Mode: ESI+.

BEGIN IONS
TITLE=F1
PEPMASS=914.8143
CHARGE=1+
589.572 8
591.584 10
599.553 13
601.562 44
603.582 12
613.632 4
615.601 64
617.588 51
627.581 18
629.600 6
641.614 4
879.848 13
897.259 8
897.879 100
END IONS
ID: The ion is C58H108NO6+. This scan alone may not settle the call. RT = 27.9 min

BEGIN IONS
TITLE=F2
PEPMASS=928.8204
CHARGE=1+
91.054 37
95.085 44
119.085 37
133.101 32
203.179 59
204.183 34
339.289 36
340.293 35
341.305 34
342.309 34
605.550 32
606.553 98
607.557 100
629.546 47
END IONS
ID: Best ion formula, uncertain: C59H108NO6+. Class: Glycerolipids. What was isolated is the M+2 isotope of that ion. RT = 27.9 min

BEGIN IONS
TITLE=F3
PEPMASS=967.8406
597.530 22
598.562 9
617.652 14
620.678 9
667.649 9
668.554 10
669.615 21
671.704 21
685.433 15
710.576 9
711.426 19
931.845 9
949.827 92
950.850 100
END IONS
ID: Best ion formula, uncertain: C61H111N2O6+. Another ion of the same compound would help confirm this. RT = 27.9 min

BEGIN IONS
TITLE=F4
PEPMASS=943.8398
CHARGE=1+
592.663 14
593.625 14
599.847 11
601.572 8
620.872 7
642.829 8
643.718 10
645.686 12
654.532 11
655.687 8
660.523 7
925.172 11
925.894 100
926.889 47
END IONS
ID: Best ion formula, uncertain: C59H111N2O6+. Another ion of the same compound would help confirm this. Much of the strong signal is not assigned to this ion. RT = 28.0 min

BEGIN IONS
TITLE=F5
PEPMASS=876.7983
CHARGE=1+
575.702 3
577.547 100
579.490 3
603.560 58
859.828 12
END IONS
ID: Best ion formula, uncertain: C55H106NO6+. RT = 28.0 min

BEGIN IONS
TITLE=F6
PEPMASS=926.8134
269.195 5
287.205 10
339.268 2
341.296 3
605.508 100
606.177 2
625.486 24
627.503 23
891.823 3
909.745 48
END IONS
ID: The ion is C59H108NO6+. This scan alone may not settle the call. RT = 28.0 min

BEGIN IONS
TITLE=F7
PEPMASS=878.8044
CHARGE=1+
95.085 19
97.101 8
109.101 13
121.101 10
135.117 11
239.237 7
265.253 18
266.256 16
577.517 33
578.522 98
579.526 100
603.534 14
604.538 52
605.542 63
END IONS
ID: The ion is C55H106NO6+. What was isolated is the M+2 isotope of that ion. RT = 28.1 min

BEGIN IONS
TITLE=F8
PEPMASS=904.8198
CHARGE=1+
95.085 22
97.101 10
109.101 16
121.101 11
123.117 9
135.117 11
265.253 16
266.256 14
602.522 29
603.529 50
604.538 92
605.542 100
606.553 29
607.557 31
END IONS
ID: Best ion formula, uncertain: C57H108NO6+. What was isolated is the M+2 isotope of that ion. RT = 28.1 min

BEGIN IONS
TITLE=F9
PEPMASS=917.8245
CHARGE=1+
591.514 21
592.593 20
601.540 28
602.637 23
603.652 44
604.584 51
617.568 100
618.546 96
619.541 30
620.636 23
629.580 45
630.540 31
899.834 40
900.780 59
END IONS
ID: Best ion formula, uncertain: C57H109N2O6+. This scan alone may not settle the call. RT = 28.1 min.
Assigned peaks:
- 629.580: C37H77N2O5+
- 620.636: C41H82NO2+
- 619.541: C38H71N2O4+
- 618.546: C39H72NO4+
- 603.652: C41H83N2+
- 601.540: C36H73O6+
- 592.593: C43H76+•

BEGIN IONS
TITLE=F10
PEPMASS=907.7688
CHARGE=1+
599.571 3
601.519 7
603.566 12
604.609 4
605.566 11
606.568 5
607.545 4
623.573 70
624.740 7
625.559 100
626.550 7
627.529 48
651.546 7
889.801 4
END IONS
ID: The ion is C57H104NaO6+. This scan alone may not settle the call. RT = 28.2 min

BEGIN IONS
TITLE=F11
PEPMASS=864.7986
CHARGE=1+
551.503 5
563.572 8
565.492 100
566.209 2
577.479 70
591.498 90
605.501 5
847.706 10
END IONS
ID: The ion is C54H106NO6+. This scan alone may not settle the call. Much of the strong signal is not assigned to this ion. RT = 28.2 min

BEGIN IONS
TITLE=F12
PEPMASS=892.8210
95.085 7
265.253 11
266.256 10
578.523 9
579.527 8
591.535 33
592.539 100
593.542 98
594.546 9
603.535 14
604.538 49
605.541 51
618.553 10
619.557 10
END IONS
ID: The ion is C56H108NO6+. What was isolated is the M+2 isotope of that ion. RT = 28.2 min

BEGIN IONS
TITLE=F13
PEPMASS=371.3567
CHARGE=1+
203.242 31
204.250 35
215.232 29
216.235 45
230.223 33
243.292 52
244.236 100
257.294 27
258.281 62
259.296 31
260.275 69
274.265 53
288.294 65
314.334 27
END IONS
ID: Best ion formula, uncertain: C27H45+. What was isolated is the M+2 isotope of that ion. RT = 28.3 min

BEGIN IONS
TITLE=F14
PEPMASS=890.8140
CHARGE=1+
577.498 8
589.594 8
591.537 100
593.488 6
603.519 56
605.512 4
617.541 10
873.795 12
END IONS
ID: The ion is C56H108NO6+. RT = 28.3 min

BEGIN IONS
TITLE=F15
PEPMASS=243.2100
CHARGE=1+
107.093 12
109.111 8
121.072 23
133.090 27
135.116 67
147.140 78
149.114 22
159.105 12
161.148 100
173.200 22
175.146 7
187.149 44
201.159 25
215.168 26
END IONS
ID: The ion is C18H27+. This scan alone may not settle the call. Much of the strong signal is not assigned to this ion. RT = 28.3 min

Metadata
Organism or sample type: Homo sapiens
Method: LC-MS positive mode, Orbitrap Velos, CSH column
Material: plasma
Extract: modified Folch chloroform/methanol
Title: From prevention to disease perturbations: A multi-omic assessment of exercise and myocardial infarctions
